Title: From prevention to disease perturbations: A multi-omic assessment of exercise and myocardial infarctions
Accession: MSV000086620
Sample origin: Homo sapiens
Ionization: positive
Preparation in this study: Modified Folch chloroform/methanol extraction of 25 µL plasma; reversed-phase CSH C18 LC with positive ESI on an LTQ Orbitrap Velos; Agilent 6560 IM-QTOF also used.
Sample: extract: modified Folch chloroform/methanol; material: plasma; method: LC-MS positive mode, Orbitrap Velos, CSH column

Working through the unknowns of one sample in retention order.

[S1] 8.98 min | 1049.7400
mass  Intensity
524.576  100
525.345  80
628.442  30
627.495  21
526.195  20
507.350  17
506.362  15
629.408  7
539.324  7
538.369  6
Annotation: The ion is C52H109N2O14P2+. The selected precursor is its M+2 isotope peak.

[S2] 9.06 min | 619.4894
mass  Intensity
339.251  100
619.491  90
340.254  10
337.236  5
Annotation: Best ion formula, uncertain: C36H68NaO6+. Confidence 0.61.
Peaks: 339.251 C18H36NaO4+ | 619.491 C36H68NaO6+ precursor

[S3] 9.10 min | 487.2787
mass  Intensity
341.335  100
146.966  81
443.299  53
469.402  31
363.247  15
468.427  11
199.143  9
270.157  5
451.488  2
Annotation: Best ion formula, uncertain: C23H45NaO7P+. This scan alone may not settle the call. Much of the strong signal is not assigned to this ion.

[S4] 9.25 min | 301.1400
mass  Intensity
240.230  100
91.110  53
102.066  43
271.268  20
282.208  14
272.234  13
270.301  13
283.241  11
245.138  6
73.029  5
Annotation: Best ion formula, uncertain: C16H22NaO4+. This scan alone may not settle the call. Much of the strong signal is not assigned to this ion.

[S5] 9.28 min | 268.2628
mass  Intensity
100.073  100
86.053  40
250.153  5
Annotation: Best ion formula, uncertain: C17H34NO+. Much of the strong signal is not assigned to this ion.

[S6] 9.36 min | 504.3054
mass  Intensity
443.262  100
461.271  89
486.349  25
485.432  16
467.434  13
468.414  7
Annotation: Best ion formula, uncertain: C23H48NNaO7P+. This scan alone may not settle the call. Much of the strong signal is not assigned to this ion.

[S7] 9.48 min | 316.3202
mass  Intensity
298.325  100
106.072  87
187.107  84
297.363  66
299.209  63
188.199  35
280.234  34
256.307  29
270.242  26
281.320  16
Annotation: Best ion formula, uncertain: C19H42NO2+. Much of the strong signal is not assigned to this ion.

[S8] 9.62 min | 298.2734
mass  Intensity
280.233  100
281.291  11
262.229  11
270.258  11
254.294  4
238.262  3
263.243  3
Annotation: Best ion formula, uncertain: C18H36NO2+. Much of the strong signal is not assigned to this ion.

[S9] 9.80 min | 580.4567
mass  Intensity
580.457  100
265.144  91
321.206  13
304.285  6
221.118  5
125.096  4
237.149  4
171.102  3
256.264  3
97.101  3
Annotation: Best ion formula, uncertain: C34H62NO6+. This scan alone may not settle the call. Confidence 0.63.
Peaks: 125.096 C8H13O+ | 221.118 C13H17O3+ | 237.149 C14H21O3+ | 265.144 C15H21O4+ | 304.285 C17H38NO3+ | 321.206 C19H29O4+ | 580.457 C34H62NO6+ precursor

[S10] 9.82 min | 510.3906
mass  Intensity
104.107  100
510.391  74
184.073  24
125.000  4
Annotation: Probably LPC O-18:0, C26H56NO6P, as [M+H]+. Confidence 0.76.
Peaks: 104.107 C5H14NO+ | 125.000 C2H6O4P+ | 184.073 C5H15NO4P+ | 510.391 C26H57NO6P+ precursor

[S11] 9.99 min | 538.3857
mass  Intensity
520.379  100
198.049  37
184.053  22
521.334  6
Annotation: The ion is C27H57NO7P+. This scan alone may not settle the call.

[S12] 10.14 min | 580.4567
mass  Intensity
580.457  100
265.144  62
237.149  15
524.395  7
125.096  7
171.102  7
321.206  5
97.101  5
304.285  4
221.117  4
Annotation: Precursor loses C4H8 to 524.395. Tentative formulas, best first: C34H62NO6+ (score 0.87, explains 95%). Assuming C34H62NO6+: peaks explained: 524.395 C30H54NO6+, 321.206 C19H29O4+, 304.285 C17H38NO3+, 265.144 C15H21O4+, 237.149 C14H21O3+, 221.117 C13H17O3+, 171.102 C9H15O3+, 125.096 C8H13O+, 97.101 C7H13+. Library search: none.

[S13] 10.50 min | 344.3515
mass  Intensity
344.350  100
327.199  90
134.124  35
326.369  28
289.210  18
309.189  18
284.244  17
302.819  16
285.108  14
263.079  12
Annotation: Best ion formula, uncertain: C21H46NO2+. This scan alone may not settle the call. Much of the strong signal is not assigned to this ion.

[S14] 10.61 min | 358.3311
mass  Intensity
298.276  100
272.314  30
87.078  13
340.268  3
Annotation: Best ion formula, uncertain: C21H44NO3+.

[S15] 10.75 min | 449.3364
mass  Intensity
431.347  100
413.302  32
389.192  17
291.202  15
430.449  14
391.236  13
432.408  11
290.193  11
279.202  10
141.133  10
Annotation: Best ion formula, uncertain: C26H45N2O4+. This scan alone may not settle the call. Much of the strong signal is not assigned to this ion.

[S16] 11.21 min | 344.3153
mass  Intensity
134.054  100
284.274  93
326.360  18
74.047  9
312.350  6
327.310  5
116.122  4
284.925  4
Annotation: Best ion formula, uncertain: C20H42NO3+.

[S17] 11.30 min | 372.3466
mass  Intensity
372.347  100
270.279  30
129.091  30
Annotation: The ion is C22H46NO3+. This scan alone may not settle the call. Confidence 0.91.
Peaks: 129.091 C7H13O2+ | 270.279 C17H36NO+ | 372.347 C22H46NO3+ precursor

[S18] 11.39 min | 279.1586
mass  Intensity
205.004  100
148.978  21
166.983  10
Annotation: The ion is C16H23O4+. This scan alone may not settle the call. Much of the strong signal is not assigned to this ion.

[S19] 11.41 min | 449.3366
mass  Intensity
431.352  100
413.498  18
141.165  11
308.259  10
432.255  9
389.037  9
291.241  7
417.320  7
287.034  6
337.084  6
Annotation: Best ion formula, uncertain: C26H45N2O4+. This scan alone may not settle the call. Much of the strong signal is not assigned to this ion.

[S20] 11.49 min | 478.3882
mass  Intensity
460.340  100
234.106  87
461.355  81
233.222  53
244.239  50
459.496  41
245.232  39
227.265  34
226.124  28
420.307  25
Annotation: Best ion formula, uncertain: C29H52NO4+. This scan alone may not settle the call.

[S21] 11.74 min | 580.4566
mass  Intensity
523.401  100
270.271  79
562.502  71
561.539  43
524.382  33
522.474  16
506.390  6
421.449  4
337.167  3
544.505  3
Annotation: Best ion formula, uncertain: C34H62NO6+. This scan alone may not settle the call. Much of the strong signal is not assigned to this ion.

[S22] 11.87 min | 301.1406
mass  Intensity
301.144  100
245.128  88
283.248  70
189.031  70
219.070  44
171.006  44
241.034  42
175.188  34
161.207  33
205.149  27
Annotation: The ion is C16H22NaO4+. This scan alone may not settle the call.

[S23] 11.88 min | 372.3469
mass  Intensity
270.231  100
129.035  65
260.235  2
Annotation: Best ion formula, uncertain: C22H46NO3+. This scan alone may not settle the call. Much of the strong signal is not assigned to this ion.

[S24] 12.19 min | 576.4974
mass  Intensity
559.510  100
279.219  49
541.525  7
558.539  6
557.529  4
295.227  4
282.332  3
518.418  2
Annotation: The ion is C36H66NO4+. This scan alone may not settle the call. Much of the strong signal is not assigned to this ion.

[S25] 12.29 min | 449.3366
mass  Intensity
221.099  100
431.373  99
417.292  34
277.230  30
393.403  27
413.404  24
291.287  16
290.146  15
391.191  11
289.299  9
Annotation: Best ion formula, uncertain: C26H45N2O4+. This scan alone may not settle the call. Much of the strong signal is not assigned to this ion.

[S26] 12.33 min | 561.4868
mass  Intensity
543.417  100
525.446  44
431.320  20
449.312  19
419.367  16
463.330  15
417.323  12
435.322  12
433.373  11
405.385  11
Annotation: The ion is C36H65O4+. This scan alone may not settle the call. Much of the strong signal is not assigned to this ion.

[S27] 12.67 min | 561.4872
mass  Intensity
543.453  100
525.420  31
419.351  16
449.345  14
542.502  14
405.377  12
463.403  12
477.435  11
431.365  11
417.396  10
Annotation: The ion is C36H65O4+. This scan alone may not settle the call. Much of the strong signal is not assigned to this ion.

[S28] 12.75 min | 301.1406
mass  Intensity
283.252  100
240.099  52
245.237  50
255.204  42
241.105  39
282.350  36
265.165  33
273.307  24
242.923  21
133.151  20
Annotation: Best ion formula, uncertain: C16H22NaO4+. This scan alone may not settle the call.

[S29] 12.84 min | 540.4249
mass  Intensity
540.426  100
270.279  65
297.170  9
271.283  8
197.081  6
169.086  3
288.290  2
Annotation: Best ion formula, uncertain: C31H58NO6+. This scan alone may not settle the call. Confidence 0.81.
Peaks: 197.081 C10H13O4+ | 270.279 C17H36NO+ | 297.170 C16H25O5+ | 540.426 C31H58NO6+ precursor

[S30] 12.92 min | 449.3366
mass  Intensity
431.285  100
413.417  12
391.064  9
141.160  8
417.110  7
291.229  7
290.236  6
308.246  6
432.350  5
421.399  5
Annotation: Best ion formula, uncertain: C26H45N2O4+. This scan alone may not settle the call. Much of the strong signal is not assigned to this ion.

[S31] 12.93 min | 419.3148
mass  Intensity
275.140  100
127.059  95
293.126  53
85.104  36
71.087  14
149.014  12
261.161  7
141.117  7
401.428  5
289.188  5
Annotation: Best ion formula, uncertain: C26H43O4+. This scan alone may not settle the call. Much of the strong signal is not assigned to this ion.

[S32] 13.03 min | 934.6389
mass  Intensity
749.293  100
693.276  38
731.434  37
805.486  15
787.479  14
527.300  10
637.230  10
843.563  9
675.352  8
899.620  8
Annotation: Best ion formula, uncertain: C56H88NO10+. This scan alone may not settle the call. Much of the strong signal is not assigned to this ion.

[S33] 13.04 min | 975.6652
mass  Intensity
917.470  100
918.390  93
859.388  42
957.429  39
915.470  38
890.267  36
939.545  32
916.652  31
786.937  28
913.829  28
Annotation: Best ion formula, uncertain: C58H91N2O10+. This ion alone may not settle the call. Much of the strong signal is not assigned to this ion.

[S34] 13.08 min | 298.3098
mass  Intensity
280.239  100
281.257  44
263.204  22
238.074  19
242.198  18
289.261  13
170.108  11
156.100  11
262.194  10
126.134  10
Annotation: Best ion formula, uncertain: C19H40NO+. Much of the strong signal is not assigned to this ion.
